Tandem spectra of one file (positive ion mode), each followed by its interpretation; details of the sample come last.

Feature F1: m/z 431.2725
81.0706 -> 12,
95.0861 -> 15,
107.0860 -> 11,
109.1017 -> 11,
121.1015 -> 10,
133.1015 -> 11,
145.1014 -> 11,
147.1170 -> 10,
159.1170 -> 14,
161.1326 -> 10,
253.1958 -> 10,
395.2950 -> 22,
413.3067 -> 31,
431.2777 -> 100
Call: Neutral losses: HCl to 395.2950. Small ions: 161.1326 C12H17+, 159.1170 C12H15+, 147.1170 C11H15+, 145.1014 C11H13+, 133.1015 C10H13+, 121.1015 C9H13+, 109.1017 C8H13+, 107.0860 C8H11+, 95.0861 C7H11+, 81.0706 C6H9+. No confident formula. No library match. RT = 400 s

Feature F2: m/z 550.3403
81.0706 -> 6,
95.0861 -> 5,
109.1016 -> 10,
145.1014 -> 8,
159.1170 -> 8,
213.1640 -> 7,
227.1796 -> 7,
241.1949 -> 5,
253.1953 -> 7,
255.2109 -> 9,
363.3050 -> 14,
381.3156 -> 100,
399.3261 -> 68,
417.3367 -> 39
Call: C27H52NO8S+; most likely C27H48O8S as [M+NH4]+. No structure assigned. RT = 393 s

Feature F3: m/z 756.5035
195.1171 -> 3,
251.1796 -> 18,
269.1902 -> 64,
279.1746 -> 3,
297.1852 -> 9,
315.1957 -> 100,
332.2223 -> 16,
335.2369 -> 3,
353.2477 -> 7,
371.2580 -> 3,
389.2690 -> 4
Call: Formula candidates: C37H75NO12P+ 0.51; C42H71NNaO9+ 0.23; C44H70NO9+ 0.18. If C37H75NO12P+: peaks explained: 332.2223 C20H30NO3+, 315.1957 C20H27O3+, 297.1852 C20H25O2+, 269.1902 C19H25O+, 251.1796 C19H23+. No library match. RT = 406 s

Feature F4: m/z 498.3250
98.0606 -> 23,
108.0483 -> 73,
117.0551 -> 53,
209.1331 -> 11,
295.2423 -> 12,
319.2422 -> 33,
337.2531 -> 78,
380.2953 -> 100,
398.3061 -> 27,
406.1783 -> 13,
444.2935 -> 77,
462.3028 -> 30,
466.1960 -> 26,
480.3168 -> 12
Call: Tentatively CC(CCC(=O)NCCS(C)=O)C1CCC2C3C(O)CC4CC(O)CCC4(C)C3CC(O)C12C (C27H47NO5S, [M+H]+). RT = 383 s.
Ranked candidates for C27H47NO5S [M+H]+: CC(CCC(=O)NCCS(C)=O)C1CCC2C3C(O)CC4CC(O)CCC4(C)C3CC(O)C12C (0.56); not listed (0.44)
Assigned peaks: m/z 480.3168 C27H46NO4S+ (loss of H2O); m/z 462.3028 C27H44NO3S+ (loss of 2 H2O); m/z 444.2935 C27H42NO2S+ (loss of 3 H2O); m/z 398.3061 C26H40NO2+; m/z 380.2953 C26H38NO+; m/z 337.2531 C24H33O+; m/z 319.2422 C24H31+; m/z 209.1331 C16H17+; m/z 117.0551 C5H9O3+; m/z 108.0483 C3H10NOS+; m/z 98.0606 C5H8NO+

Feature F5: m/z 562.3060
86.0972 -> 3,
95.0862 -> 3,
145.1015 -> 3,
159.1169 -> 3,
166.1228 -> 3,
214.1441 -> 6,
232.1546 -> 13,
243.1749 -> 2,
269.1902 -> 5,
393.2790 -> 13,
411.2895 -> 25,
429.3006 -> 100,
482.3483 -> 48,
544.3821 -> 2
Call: Ion formula probably C27H48NO9S+. RT = 386 s

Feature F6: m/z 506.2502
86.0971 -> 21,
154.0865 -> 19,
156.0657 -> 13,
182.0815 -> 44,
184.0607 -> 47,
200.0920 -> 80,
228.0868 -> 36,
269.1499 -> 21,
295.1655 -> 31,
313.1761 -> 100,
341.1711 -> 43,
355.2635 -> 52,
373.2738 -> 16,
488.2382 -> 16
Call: Small ions: 86.0971 C5H12N+. Commonly read as 86.0971 (leucine or isoleucine immonium), though other structures fit. Formula candidates: C25H36N3O8+ 0.44. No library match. RT = 395 s

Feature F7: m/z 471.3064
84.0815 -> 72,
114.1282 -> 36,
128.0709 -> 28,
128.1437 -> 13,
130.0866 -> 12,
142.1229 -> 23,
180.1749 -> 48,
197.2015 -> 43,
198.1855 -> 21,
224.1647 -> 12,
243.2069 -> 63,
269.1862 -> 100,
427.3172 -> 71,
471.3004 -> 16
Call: C24H43N2O7+; most likely C24H42N2O7 as [M+H]+. No structure assigned. This scan alone may not settle the call. RT = 385 s.
Assigned peaks: m/z 427.3172 C23H43N2O5+ (loss of CO2); m/z 269.1862 C14H25N2O3+; m/z 243.2069 C13H27N2O2+; m/z 224.1647 C13H22NO2+; m/z 198.1855 C12H24NO+; m/z 197.2015 C12H25N2+; m/z 180.1749 C12H22N+; m/z 142.1229 C8H16NO+; m/z 130.0866 C6H12NO2+; m/z 128.1437 C8H18N+; m/z 128.0709 C6H10NO2+; m/z 114.1282 C7H16N+; m/z 84.0815 C5H10N+

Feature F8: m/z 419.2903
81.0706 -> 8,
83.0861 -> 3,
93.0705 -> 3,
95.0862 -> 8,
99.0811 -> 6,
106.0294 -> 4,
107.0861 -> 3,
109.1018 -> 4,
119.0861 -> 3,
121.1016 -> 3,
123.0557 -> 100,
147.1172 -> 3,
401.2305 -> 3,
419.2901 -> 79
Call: Formula candidates: C24H39N2O4+ 0.65. The first would be C24H38N2O4 as [M+H]+. If C24H39N2O4+: fragment formulas: 123.0557 C6H7N2O+, 99.0811 C6H11O+, 95.0862 C7H11+, 81.0706 C6H9+. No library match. RT = 387 s

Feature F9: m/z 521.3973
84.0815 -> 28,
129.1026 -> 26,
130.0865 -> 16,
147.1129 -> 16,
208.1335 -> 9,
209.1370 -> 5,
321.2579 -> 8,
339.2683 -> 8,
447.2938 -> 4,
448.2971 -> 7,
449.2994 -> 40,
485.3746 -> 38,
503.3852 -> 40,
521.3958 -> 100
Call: Ion formula probably C30H53N2O5+. This scan alone may not settle the call. RT = 396 s.
Assigned peaks: m/z 521.3958 C30H53N2O5+ precursor; m/z 503.3852 C30H51N2O4+ (loss of H2O); m/z 485.3746 C30H49N2O3+ (loss of 2 H2O); m/z 208.1335 C12H18NO2+; m/z 147.1129 C6H15N2O2+; m/z 130.0865 C6H12NO2+; m/z 129.1026 C6H13N2O+; m/z 84.0815 C5H10N+

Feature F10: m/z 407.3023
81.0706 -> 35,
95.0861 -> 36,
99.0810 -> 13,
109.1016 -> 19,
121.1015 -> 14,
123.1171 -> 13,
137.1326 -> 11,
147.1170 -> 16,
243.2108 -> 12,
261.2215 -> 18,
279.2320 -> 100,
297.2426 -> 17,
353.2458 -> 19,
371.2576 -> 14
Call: C21H43O7+; most likely C21H42O7 as [M+H]+. No structure assigned. RT = 390 s.
Assigned peaks: m/z 297.2426 C18H33O3+; m/z 279.2320 C18H31O2+; m/z 261.2215 C18H29O+; m/z 243.2108 C18H27+; m/z 147.1170 C11H15+; m/z 137.1326 C10H17+; m/z 123.1171 C9H15+; m/z 121.1015 C9H13+; m/z 109.1016 C8H13+; m/z 99.0810 C6H11O+; m/z 95.0861 C7H11+; m/z 81.0706 C6H9+

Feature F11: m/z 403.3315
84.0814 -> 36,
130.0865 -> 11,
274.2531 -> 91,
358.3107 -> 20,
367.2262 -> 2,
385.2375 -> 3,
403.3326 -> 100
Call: Neutral losses: CH3NO to 358.3107. Formula candidates: C25H43N2O2+ 0.82. The first would be C25H42N2O2 as [M+H]+. If C25H43N2O2+: main product ions: 358.3107 C24H40NO+, 274.2531 C19H32N+, 130.0865 C6H12NO2+, 84.0814 C5H10N+. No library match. RT = 403 s

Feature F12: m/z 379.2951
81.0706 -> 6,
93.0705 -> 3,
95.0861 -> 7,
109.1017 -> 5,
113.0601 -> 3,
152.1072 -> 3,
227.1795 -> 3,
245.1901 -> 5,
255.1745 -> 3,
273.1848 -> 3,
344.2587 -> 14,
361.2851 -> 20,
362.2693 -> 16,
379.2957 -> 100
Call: Composition C22H39N2O3+; not identified further. This scan alone may not settle the call. RT = 394 s.
Assigned peaks: m/z 379.2957 C22H39N2O3+ precursor; m/z 362.2693 C22H36NO3+ (loss of NH3); m/z 361.2851 C22H37N2O2+ (loss of H2O); m/z 344.2587 C22H34NO2+ (loss of H2O + NH3); m/z 245.1901 C17H25O+; m/z 152.1072 C9H14NO+; m/z 113.0601 C6H9O2+; m/z 109.1017 C8H13+; m/z 95.0861 C7H11+; m/z 93.0705 C7H9+; m/z 81.0706 C6H9+

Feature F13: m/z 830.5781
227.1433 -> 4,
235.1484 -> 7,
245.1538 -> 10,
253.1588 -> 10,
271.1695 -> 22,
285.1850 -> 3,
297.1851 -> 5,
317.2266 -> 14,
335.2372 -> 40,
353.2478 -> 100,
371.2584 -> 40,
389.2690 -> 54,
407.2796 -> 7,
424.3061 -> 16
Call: Likely 3-Dehydrocholic acid, CC(CCC(=O)O)C1CCC2C3C(O)CC4CC(=O)CCC4(C)C3CC(O)C12C or a close isomer (C24H38O5, [2M+NH4]+). Class: Steroids and steroid derivatives. This ion alone may not settle the call. RT = 407 s.
Assigned peaks: m/z 424.3061 C24H42NO5+; m/z 407.2796 C24H39O5+; m/z 389.2690 C24H37O4+; m/z 371.2584 C24H35O3+; m/z 353.2478 C24H33O2+; m/z 335.2372 C24H31O+; m/z 317.2266 C24H29+; m/z 297.1851 C20H25O2+; m/z 271.1695 C18H23O2+; m/z 253.1588 C18H21O+; m/z 245.1538 C16H21O2+; m/z 235.1484 C18H19+; m/z 227.1433 C16H19O+

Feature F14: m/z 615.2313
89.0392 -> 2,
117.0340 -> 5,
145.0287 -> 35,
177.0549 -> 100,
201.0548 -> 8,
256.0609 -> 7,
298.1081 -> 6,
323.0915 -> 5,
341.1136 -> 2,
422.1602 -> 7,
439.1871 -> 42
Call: Ion formula probably C34H35N2O9+. RT = 380 s.
Assigned peaks: m/z 439.1871 C24H27N2O6+; m/z 422.1602 C24H24NO6+; m/z 323.0915 C19H15O5+; m/z 298.1081 C17H16NO4+; m/z 256.0609 C14H10NO4+; m/z 201.0548 C12H9O3+; m/z 177.0549 C10H9O3+; m/z 145.0287 C9H5O2+; m/z 117.0340 C8H5O+

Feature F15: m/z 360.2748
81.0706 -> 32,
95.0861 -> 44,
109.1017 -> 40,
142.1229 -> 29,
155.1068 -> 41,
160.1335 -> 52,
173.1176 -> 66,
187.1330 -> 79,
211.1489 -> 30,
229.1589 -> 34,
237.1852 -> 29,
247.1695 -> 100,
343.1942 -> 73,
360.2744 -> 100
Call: C19H38NO5+; most likely C19H37NO5 as [M+H]+. No structure assigned. This scan alone may not settle the call. RT = 380 s.
Assigned peaks: m/z 360.2744 C19H38NO5+ precursor; m/z 247.1695 C16H23O2+; m/z 229.1589 C16H21O+; m/z 187.1330 C10H19O3+; m/z 173.1176 C9H17O3+; m/z 160.1335 C8H18NO2+; m/z 155.1068 C9H15O2+; m/z 142.1229 C8H16NO+; m/z 109.1017 C8H13+; m/z 95.0861 C7H11+; m/z 81.0706 C6H9+

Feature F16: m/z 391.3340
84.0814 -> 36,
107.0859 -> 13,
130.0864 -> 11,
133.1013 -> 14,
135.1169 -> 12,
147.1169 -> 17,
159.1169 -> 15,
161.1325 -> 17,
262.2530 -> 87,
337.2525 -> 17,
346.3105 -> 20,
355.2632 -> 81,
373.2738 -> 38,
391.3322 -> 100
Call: Small ions: 161.1325 C12H17+, 159.1169 C12H15+, 147.1169 C11H15+, 135.1169 C10H15+, 133.1013 C10H13+, 107.0859 C8H11+, 84.0814 C5H10N+. Commonly read as 84.0814 (lysine or pipecolate immonium), though other structures fit. No confident formula. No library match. RT = 384 s

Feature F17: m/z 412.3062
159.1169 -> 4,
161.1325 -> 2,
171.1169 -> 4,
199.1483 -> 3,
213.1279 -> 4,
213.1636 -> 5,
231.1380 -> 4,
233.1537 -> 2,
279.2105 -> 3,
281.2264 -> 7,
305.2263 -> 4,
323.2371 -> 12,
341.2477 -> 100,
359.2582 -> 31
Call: Tentatively Norcholic acid, CC(CC(=O)O)C1CCC2C3C(O)CC4CC(O)CCC4(C)C3CC(O)C12C (C23H38O5, [M+NH4]+). RT = 403 s.
Ranked candidates for C23H38O5 [M+NH4]+: Norcholic acid, CC(CC(=O)O)C1CCC2C3C(O)CC4CC(O)CCC4(C)C3CC(O)C12C (0.53); CC(CCC(=O)O)C1CCC2C1C(O)CC1C2C(O)CC2CC(O)CCC21C (0.08); CC(CCC(=O)O)C1CCC2C3C(O)CC4CC(O)CCC4C3CC(O)C12C (0.05); Noravicholic acid, CC(CC(=O)O)C1C(O)CC2C3C(O)CC4CC(O)CCC4(C)C3CCC21C (0.04); CC(CCC(=O)O)C1C(O)CC2C1CCC1C2C(O)CC2CC(O)CCC21C (0.04); not listed (0.26)
Assigned peaks: m/z 359.2582 C23H35O3+ (loss of 2 H2O + NH3); m/z 341.2477 C23H33O2+ (loss of H9NO3); m/z 323.2371 C23H31O+ (loss of H11NO4); m/z 281.2264 C21H29+; m/z 213.1636 C16H21+; m/z 213.1279 C15H17O+

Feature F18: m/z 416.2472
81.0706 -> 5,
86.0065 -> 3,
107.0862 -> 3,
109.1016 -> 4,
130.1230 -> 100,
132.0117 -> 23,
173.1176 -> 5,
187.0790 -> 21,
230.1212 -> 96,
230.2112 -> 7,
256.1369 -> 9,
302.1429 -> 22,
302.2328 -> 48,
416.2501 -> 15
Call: Formula candidates: C21H38NO5S+ 0.83. The first would be C21H37NO5S as [M+H]+. If C21H38NO5S+: assigned ions: 302.2328 C16H32NO4+, 302.1429 C14H24NO4S+, 256.1369 C13H22NO2S+, 230.2112 C13H28NO2+, 230.1212 C11H20NO2S+, 187.0790 C9H15O2S+, 173.1176 C9H17O3+, 132.0117 C4H6NO2S+, 130.1230 C7H16NO+, 109.1016 C8H13+, 81.0706 C6H9+. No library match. RT = 402 s

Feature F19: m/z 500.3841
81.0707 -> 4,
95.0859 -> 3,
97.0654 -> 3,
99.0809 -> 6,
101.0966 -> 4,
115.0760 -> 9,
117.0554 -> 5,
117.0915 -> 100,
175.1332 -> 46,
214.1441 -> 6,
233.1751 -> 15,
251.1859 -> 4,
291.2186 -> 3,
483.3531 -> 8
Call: Small ions: 117.0915 C6H13O2+, 115.0760 C6H11O2+, 99.0809 C6H11O+. No confident formula. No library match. RT = 389 s

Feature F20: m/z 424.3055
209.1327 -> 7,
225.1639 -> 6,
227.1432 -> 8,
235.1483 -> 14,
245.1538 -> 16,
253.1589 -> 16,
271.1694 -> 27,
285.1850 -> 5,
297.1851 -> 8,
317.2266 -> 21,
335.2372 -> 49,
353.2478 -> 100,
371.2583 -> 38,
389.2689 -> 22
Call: Tentatively 7-Ketodeoxycholic acid, CC(CCC(=O)O)C1CCC2C3C(=O)CC4CC(O)CCC4(C)C3CC(O)C12C (C24H38O5, [M+NH4]+). RT = 406 s.
Ranked candidates for C24H38O5 [M+NH4]+: 7-Ketodeoxycholic acid, CC(CCC(=O)O)C1CCC2C3C(=O)CC4CC(O)CCC4(C)C3CC(O)C12C (0.66); not listed (0.34)
Assigned peaks: m/z 389.2689 C24H37O4+ (loss of H2O + NH3); m/z 371.2583 C24H35O3+ (loss of 2 H2O + NH3); m/z 353.2478 C24H33O2+ (loss of H9NO3); m/z 335.2372 C24H31O+ (loss of H11NO4); m/z 227.1432 C16H19O+; m/z 225.1639 C17H21+; m/z 209.1327 C16H17+

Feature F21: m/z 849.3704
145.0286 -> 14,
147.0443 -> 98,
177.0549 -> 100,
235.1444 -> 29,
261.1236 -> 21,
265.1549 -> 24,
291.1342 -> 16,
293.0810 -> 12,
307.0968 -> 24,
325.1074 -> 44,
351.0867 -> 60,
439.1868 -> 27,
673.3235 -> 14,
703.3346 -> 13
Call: C47H53N4O11+; most likely C47H52N4O11 as [M+H]+. No structure assigned. RT = 390 s.
Assigned peaks: m/z 703.3346 C38H47N4O9+; m/z 673.3235 C37H45N4O8+; m/z 439.1868 C24H27N2O6+; m/z 325.1074 C19H17O5+; m/z 307.0968 C19H15O4+; m/z 293.0810 C18H13O4+; m/z 291.1342 C15H19N2O4+; m/z 265.1549 C14H21N2O3+; m/z 261.1236 C14H17N2O3+; m/z 235.1444 C13H19N2O2+; m/z 177.0549 C10H9O3+; m/z 147.0443 C9H7O2+; m/z 145.0286 C9H5O2+

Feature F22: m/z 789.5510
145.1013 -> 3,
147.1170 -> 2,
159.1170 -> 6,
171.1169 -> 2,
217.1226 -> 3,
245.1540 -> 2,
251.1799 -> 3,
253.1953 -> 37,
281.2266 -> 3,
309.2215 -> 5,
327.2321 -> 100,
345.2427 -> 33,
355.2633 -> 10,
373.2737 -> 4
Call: Ion formula probably C46H77O10+. This scan alone may not settle the call. RT = 396 s.
Ranked candidates for C23H38O5 [2M+H]+: Norcholic acid, CC(CC(=O)O)C1CCC2C3C(O)CC4CC(O)CCC4(C)C3CC(O)C12C (0.30); Noravicholic acid, CC(CC(=O)O)C1C(O)CC2C3C(O)CC4CC(O)CCC4(C)C3CCC21C (0.10); not listed (0.60)
Assigned peaks: m/z 355.2633 C24H35O2+; m/z 345.2427 C22H33O3+; m/z 327.2321 C22H31O2+; m/z 309.2215 C22H29O+; m/z 253.1953 C19H25+; m/z 159.1170 C12H15+

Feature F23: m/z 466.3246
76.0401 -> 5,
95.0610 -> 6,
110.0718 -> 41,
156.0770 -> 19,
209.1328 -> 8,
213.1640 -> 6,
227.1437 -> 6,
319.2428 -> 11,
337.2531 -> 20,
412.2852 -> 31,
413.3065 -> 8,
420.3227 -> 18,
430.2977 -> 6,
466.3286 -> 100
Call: Small ions: 156.0770 C6H10N3O2+, 95.0610 C5H7N2+, 76.0401 C2H6NO2+. No confident formula. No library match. RT = 397 s

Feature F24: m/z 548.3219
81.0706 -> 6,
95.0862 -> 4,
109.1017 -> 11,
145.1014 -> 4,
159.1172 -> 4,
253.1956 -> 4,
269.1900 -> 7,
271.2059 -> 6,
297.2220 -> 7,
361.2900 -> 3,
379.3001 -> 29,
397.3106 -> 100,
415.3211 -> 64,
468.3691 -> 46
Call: Composition C27H50NO8S+; not identified further. RT = 384 s

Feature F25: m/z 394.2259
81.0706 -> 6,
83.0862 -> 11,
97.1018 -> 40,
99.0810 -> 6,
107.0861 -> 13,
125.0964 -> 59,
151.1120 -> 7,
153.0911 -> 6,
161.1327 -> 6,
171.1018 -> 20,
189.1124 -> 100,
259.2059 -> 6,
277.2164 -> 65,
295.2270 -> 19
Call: Small ions: 161.1327 C12H17+, 125.0964 C8H13O+, 107.0861 C8H11+, 99.0810 C6H11O+, 97.1018 C7H13+, 83.0862 C6H11+, 81.0706 C6H9+. No confident formula. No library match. RT = 387 s

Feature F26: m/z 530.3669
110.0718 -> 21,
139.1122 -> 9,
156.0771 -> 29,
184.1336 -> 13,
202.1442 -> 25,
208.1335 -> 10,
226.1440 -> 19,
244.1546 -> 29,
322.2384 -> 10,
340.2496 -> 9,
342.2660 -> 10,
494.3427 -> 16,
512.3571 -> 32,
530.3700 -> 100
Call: Neutral losses: H2O to 512.3571. Small ions: 156.0771 C6H10N3O2+, 139.1122 C9H15O+. No confident formula. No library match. RT = 394 s

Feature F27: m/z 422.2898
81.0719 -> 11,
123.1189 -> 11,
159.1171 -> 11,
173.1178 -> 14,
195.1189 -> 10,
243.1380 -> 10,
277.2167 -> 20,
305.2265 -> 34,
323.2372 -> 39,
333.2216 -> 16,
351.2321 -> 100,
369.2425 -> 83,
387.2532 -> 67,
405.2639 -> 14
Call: [M+NH4]+ of C24H36O5; a weak lead is 3a-7,12-diketo-cholanic-acid, CC(CCC(=O)O)C1CCC2C3C(=O)CC4CC(O)CCC4(C)C3CC(=O)C12C or something close to it. RT = 384 s.
Ranked candidates for C24H36O5 [M+NH4]+: 3a-7,12-diketo-cholanic-acid, CC(CCC(=O)O)C1CCC2C3C(=O)CC4CC(O)CCC4(C)C3CC(=O)C12C (0.32); 3alpha-Hydroxy-1,7-dioxo-5beta-cholan-24-oic Acid, CC(CCC(=O)O)C1CCC2C3C(=O)CC4CC(O)CC(=O)C4(C)C3CCC12C (0.05); CC(CCC(=O)O)C1CCC2C3CC(=O)C4CC(=O)CCC4(C)C3CC(O)C12C (0.03); not listed (0.60)
Assigned peaks: m/z 405.2639 C24H37O5+ (loss of NH3); m/z 387.2532 C24H35O4+ (loss of H2O + NH3); m/z 369.2425 C24H33O3+ (loss of 2 H2O + NH3); m/z 351.2321 C24H31O2+ (loss of H9NO3); m/z 333.2216 C24H29O+ (loss of H11NO4); m/z 323.2372 C23H31O+ (loss of CH9NO4); m/z 305.2265 C23H29+; m/z 277.2167 C18H29O2+; m/z 173.1178 C9H17O3+; m/z 159.1171 C12H15+

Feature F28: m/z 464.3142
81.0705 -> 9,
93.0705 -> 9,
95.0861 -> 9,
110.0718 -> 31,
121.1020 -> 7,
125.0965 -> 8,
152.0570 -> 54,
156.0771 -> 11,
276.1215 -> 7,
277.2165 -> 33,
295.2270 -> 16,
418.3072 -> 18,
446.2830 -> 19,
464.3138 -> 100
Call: Ion formula probably C25H42N3O5+. This scan alone may not settle the call. RT = 390 s.
Assigned peaks: m/z 464.3138 C25H42N3O5+ precursor; m/z 418.3072 C24H40N3O3+ (loss of CH2O2); m/z 295.2270 C18H31O3+; m/z 277.2165 C18H29O2+; m/z 156.0771 C6H10N3O2+; m/z 125.0965 C8H13O+; m/z 121.1020 C9H13+; m/z 110.0718 C5H8N3+; m/z 95.0861 C7H11+; m/z 93.0705 C7H9+; m/z 81.0705 C6H9+

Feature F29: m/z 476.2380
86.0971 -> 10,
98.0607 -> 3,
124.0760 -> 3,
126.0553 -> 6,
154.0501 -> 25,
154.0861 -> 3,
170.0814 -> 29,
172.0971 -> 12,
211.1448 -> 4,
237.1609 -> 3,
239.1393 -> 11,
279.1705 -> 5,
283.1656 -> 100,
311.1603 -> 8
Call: Small ions: 126.0553 C6H8NO2+, 86.0971 C5H12N+. No confident formula. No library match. RT = 393 s

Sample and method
Organism: Mus musculus
Instrument: Q Exactive
Preparation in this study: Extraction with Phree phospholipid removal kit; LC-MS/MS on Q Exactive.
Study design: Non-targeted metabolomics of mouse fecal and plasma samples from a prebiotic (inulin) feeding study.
Material: feces
Treatment: inulin prebiotic
Extract: Phree phospholipid removal kit
Dataset: Plasma and Fecal Samples
